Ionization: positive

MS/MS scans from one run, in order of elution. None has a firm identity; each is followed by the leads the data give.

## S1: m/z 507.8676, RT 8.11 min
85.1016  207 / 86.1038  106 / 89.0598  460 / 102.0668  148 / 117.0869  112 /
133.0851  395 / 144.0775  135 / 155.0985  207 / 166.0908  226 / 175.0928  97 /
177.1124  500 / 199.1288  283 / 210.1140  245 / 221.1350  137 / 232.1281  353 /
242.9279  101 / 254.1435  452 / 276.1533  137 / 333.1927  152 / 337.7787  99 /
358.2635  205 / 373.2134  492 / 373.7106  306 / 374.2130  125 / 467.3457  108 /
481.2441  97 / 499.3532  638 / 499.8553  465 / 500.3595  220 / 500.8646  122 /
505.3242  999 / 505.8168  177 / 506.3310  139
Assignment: Low-mass fragments fit 89.0598 C4H9O2+, 85.1016 C6H13+.

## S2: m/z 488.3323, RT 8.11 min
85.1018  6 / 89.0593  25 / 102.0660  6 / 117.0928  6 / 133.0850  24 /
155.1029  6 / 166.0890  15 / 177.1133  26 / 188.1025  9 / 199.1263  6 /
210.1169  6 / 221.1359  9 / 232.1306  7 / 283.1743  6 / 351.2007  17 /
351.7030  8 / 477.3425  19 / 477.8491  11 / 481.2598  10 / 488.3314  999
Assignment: Low-mass fragments fit 102.0660 C3H8N3O+, 89.0593 C4H9O2+.

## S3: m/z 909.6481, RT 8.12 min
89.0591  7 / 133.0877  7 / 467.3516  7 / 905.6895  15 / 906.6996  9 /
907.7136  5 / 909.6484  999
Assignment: Best ion formula, uncertain: C46H94NaO15+. This ion alone may not settle the call.
